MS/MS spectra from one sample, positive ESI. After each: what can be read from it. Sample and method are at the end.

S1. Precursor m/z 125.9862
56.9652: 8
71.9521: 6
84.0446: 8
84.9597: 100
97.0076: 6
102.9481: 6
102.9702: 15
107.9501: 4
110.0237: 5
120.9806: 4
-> Probably not a sample metabolite as such: calcium adduct ion, CaC3H4NO2+. Retention 1.3 min.

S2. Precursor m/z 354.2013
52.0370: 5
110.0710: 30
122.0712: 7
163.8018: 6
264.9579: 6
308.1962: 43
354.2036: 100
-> Tentative composition C17H28N3O5+. Retention 1.3 min.
Peak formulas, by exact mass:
  354.2036 = C17H28N3O5+ precursor
  308.1962 = C16H26N3O3+ (CH2O2 lost)
  122.0712 = C6H8N3+
  110.0710 = C5H8N3+

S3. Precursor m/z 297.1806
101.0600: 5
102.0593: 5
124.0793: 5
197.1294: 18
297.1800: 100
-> Ion C15H25N2O4+, likely [M+H]+ of C15H24N2O4; structure open. A better scan would help confirm this. Retention 1.3 min.
Peak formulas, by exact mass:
  297.1800 = C15H25N2O4+ precursor
  197.1294 = C10H17N2O2+
  101.0600 = C5H9O2+

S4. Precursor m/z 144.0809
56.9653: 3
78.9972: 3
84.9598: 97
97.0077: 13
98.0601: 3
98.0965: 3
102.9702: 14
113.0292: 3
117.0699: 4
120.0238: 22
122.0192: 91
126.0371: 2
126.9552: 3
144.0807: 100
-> Tentative composition C10H10N+. This spectrum alone may not be enough to confirm it. Some main peaks are unassigned, so the spectrum may be mixed. Retention 1.4 min.

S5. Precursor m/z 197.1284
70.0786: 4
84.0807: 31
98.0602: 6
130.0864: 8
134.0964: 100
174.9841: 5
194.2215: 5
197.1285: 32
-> Likely alpha-Amino-1H-pyrrole-1-hexanoic acid, NC(CCCCn1cccc1)C(=O)O (C10H16N2O2, [M+H]+). Retention 1.4 min.
Chance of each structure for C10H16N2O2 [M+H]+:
  alpha-Amino-1H-pyrrole-1-hexanoic acid, NC(CCCCn1cccc1)C(=O)O (72%)
  none of these (28%)
Peak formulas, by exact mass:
  197.1285 = C10H17N2O2+ precursor
  134.0964 = C9H12N+ (CH5NO2 lost)
  130.0864 = C6H12NO2+ (C4H5N lost)
  98.0602 = C5H8NO+ (C5H9NO lost)
  84.0807 = C5H10N+

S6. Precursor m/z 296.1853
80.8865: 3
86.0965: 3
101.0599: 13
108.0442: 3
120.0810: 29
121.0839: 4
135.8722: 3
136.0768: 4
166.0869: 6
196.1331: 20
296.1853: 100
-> Tentative composition C16H26NO4+. A better scan would help confirm this. Retention 1.5 min.
Peak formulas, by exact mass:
  296.1853 = C16H26NO4+ precursor
  196.1331 = C11H18NO2+
  166.0869 = C9H12NO2+
  120.0810 = C8H10N+
  108.0442 = C6H6NO+
  101.0599 = C5H9O2+
  86.0965 = C5H12N+

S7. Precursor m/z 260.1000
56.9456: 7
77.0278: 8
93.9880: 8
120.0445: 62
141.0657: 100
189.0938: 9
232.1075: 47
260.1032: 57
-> Tentative composition C13H14N3O3+. Retention 1.5 min.
Peak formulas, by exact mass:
  260.1032 = C13H14N3O3+ precursor
  232.1075 = C12H14N3O2+ (CO lost)
  141.0657 = C6H9N2O2+
  120.0445 = C7H6NO+

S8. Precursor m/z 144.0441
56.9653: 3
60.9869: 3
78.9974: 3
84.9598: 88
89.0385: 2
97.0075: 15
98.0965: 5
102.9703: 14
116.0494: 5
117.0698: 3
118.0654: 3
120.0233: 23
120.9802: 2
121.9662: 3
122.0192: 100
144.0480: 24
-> Tentative composition C9H6NO+. A better scan would help confirm this. Some main peaks are unassigned, so the spectrum may be mixed. Retention 1.5 min.

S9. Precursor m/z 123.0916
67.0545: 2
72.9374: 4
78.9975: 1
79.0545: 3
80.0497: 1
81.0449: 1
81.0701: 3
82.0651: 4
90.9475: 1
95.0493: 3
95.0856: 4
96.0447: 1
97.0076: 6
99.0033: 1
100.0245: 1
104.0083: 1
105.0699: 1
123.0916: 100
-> Tentative composition C7H11N2+. Retention 1.6 min.

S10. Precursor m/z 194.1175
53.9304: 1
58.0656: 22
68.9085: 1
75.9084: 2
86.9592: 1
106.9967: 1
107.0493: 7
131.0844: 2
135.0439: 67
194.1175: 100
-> Tentatively (4-carboxyphenyl)methyl-trimethylazanium, C[N+](C)(C)Cc1ccc(C(=O)O)cc1 or a related isomer (C11H16NO2, [M]+). Retention 1.6 min.
Chance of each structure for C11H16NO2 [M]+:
  (4-carboxyphenyl)methyl-trimethylazanium, C[N+](C)(C)Cc1ccc(C(=O)O)cc1 (50%)
  (3-carboxyphenyl)methyl-trimethylazanium, C[N+](C)(C)Cc1cccc(C(=O)O)c1 (6%)
  none of these (44%)
Peak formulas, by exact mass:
  194.1175 = C11H16NO2+ precursor
  135.0439 = C8H7O2+ (C3H9N lost)
  107.0493 = C7H7O+ (C4H9NO lost)
  58.0656 = C3H8N+

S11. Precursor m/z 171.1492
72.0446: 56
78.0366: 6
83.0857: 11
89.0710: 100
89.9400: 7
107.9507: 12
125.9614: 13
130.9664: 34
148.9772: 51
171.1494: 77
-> Tentatively 3-Cyclohexyl-1,1-dimethylurea, CN(C)C(=O)NC1CCCCC1 (C9H18N2O, [M+H]+). Retention 1.7 min.
Chance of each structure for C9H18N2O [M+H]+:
  3-Cyclohexyl-1,1-dimethylurea, CN(C)C(=O)NC1CCCCC1 (59%)
  none of these (41%)
Peak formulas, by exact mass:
  171.1494 = C9H19N2O+ precursor
  89.0710 = C3H9N2O+ (C6H10 lost)
  83.0857 = C6H11+ (C3H8N2O lost)
  72.0446 = C3H6NO+ (C6H13N lost)

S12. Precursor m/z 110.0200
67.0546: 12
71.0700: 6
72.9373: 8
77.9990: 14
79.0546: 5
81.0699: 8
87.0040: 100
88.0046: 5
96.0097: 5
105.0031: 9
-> Probably not a sample metabolite as such: magnesium adduct ion, MgC2H4N3O+. A better scan would help confirm this. Retention 1.7 min.

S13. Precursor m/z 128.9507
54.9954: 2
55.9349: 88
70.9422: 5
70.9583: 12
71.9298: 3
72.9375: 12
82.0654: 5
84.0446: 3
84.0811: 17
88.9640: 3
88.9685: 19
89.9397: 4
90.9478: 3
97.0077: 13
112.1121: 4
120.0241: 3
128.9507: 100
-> Reads as inorganic or metal-containing ion. Retention 1.7 min.

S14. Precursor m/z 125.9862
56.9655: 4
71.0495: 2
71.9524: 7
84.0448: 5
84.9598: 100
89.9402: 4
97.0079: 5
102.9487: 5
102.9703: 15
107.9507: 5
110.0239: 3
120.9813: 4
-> Probably not a sample metabolite as such: calcium adduct ion, CaC3H4NO2+. Retention 1.8 min.

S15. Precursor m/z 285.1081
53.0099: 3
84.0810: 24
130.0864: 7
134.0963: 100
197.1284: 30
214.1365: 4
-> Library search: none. Ranked ion formulas (unconfirmed): C12H17N2O6+ 0.81. Top candidate: [M+H]+ of C12H16N2O6. If C12H17N2O6+: assigned ions: 197.1284 C10H17N2O2+, 134.0963 C9H12N+, 130.0864 C6H12NO2+, 84.0810 C5H10N+. Retention 1.9 min.

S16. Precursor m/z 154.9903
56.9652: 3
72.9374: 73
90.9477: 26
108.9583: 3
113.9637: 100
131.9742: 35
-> Reads as inorganic or metal-containing ion. Retention 1.9 min.

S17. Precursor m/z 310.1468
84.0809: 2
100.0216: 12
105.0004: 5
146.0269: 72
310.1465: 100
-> Tentative composition C16H24NO3S+. A better scan would help confirm this. Retention 2.0 min.
Peak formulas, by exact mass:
  310.1465 = C16H24NO3S+ precursor
  146.0269 = C5H8NO2S+
  105.0004 = C3H5O2S+
  100.0216 = C4H6NS+

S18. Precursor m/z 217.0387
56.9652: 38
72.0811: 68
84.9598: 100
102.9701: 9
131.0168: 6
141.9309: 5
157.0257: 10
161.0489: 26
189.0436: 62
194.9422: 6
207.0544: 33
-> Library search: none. No confident formula. Neutral losses: CO to 189.0436. Retention 2.0 min.

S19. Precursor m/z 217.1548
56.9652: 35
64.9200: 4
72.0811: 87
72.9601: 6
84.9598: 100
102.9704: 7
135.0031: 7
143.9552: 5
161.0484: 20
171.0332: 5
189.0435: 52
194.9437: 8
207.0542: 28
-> Ion formula C10H21N2O3+; adduct and structure open. A better scan would help confirm this. Some main peaks are unassigned, so the spectrum may be mixed. Retention 2.0 min.

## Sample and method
Sample origin: Mus musculus
Acquired on: Q Exactive
Sleep: sleep deprivation
Latitude and longitude as deposited: 42.06 N, 87.67 W
Strain: C57BL/6N
Treatment: BBS (control)
Extract: methanol-water (1:1)
Method: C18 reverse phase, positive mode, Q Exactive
Material: stool
Time: pre sleep deprivation
Title: ONR Primary - Stool
Accession: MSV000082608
